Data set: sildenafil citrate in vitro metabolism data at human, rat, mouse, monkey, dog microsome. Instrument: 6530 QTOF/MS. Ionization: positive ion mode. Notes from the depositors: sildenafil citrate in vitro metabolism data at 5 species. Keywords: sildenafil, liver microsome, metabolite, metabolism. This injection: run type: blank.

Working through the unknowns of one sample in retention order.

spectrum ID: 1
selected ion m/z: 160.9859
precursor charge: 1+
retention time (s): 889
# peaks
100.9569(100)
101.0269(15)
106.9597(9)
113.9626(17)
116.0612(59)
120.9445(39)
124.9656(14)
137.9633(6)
Reads as inorganic or metal-containing ion.

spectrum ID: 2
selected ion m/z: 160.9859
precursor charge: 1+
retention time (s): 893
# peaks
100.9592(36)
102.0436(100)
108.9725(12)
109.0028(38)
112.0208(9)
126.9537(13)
Reads as inorganic or metal-containing ion. This scan alone may not settle the call.

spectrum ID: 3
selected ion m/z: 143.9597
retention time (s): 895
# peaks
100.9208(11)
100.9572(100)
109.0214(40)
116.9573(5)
Reads as inorganic or metal-containing ion.

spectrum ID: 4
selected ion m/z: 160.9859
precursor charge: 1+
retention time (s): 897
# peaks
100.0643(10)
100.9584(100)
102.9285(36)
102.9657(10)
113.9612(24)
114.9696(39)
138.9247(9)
Reads as inorganic or metal-containing ion.

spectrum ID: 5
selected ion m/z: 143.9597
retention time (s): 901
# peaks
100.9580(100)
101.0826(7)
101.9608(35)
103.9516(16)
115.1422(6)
Reads as inorganic or metal-containing ion.

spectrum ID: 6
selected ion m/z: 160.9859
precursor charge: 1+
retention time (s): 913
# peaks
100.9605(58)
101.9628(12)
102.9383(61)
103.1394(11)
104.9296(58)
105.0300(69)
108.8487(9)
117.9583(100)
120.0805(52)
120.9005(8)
Reads as inorganic or metal-containing ion.

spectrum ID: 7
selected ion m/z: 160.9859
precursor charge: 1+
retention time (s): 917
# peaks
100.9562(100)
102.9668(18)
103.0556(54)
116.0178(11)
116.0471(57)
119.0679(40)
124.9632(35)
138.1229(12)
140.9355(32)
Reads as inorganic or metal-containing ion. This scan alone may not settle the call.

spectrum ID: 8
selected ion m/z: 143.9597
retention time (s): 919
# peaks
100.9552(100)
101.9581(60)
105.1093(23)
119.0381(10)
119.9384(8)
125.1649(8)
Reads as inorganic or metal-containing ion.

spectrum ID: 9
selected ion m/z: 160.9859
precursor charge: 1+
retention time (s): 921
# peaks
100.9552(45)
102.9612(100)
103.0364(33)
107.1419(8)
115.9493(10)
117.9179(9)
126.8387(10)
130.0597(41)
Reads as inorganic or metal-containing ion.

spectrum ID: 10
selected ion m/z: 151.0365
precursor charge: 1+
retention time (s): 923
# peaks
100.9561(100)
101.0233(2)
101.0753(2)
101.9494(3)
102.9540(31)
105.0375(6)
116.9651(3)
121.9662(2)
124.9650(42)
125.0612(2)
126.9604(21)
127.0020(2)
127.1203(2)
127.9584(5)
Reads as inorganic or metal-containing ion.

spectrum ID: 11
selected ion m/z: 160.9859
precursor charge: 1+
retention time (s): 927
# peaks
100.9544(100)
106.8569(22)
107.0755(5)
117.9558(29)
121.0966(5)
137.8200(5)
Reads as inorganic or metal-containing ion.

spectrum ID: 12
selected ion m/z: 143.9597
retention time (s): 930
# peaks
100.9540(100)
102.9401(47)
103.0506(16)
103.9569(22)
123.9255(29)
Reads as inorganic or metal-containing ion.

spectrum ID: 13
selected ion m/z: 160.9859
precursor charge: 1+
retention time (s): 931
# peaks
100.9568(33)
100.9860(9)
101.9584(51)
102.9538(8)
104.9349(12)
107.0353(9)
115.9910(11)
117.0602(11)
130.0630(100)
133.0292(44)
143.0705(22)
Unknown.

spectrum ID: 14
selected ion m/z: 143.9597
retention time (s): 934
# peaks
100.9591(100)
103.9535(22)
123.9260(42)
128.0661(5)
Reads as inorganic or metal-containing ion.

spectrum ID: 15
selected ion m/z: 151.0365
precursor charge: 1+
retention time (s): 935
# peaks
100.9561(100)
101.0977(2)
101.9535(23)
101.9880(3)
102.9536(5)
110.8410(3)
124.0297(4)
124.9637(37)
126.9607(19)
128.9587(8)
Reads as inorganic or metal-containing ion.

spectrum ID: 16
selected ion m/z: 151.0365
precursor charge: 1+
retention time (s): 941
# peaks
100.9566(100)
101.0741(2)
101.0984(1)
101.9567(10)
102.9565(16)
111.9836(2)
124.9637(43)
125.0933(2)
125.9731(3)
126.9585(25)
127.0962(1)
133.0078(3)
Reads as inorganic or metal-containing ion.

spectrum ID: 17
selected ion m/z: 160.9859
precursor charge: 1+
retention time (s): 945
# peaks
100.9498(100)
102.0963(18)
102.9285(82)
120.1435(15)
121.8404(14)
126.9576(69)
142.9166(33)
Reads as inorganic or metal-containing ion.

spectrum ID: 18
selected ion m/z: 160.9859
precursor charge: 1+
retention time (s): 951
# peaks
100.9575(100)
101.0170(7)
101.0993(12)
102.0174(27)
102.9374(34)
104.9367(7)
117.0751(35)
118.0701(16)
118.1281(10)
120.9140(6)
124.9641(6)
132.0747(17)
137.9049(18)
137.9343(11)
Reads as inorganic or metal-containing ion. This scan alone may not settle the call.

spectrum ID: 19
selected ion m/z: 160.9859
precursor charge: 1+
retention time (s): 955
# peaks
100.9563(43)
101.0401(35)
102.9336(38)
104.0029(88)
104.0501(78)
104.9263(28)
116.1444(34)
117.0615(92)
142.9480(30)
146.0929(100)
Reads as inorganic or metal-containing ion. This scan alone may not settle the call.

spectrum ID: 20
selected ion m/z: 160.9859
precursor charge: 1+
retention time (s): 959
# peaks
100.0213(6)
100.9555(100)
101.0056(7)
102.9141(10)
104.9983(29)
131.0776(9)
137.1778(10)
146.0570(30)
Reads as inorganic or metal-containing ion. This scan alone may not settle the call.

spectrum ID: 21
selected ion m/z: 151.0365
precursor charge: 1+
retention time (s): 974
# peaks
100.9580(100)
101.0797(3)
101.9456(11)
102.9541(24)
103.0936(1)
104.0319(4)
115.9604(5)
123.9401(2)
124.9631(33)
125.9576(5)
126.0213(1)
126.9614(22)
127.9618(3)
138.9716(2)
Reads as inorganic or metal-containing ion.

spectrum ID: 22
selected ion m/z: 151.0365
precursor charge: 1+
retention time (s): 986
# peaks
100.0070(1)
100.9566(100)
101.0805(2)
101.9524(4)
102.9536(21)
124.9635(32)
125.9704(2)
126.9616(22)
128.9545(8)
Reads as inorganic or metal-containing ion.

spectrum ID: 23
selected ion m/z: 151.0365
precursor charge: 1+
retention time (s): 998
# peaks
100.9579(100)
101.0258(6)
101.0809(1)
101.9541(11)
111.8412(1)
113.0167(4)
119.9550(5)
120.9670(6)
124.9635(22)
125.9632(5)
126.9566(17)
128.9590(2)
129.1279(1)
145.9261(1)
Reads as inorganic or metal-containing ion.

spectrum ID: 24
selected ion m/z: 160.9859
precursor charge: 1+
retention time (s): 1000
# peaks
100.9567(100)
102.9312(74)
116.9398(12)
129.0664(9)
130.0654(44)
Reads as inorganic or metal-containing ion.

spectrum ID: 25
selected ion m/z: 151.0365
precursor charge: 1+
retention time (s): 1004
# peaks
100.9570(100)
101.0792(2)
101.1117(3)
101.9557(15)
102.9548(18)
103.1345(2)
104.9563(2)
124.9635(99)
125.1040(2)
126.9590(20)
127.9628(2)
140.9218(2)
Reads as inorganic or metal-containing ion.

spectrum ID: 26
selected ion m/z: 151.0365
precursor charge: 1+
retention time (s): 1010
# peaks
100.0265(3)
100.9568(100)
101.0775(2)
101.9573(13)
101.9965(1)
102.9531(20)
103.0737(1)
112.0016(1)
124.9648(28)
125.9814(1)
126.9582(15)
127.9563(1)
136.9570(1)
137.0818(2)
Reads as inorganic or metal-containing ion.

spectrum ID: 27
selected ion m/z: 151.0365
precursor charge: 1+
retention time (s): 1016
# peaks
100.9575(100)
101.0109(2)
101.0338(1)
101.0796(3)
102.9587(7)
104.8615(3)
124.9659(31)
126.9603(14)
Reads as inorganic or metal-containing ion.

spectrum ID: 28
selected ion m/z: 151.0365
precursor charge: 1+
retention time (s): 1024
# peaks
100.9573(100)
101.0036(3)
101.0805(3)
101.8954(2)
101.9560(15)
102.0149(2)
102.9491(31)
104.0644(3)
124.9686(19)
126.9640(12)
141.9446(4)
Reads as inorganic or metal-containing ion.

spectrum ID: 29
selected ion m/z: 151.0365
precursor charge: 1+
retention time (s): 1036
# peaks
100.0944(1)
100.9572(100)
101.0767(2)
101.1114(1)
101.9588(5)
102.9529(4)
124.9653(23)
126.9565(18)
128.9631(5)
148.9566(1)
Reads as inorganic or metal-containing ion.
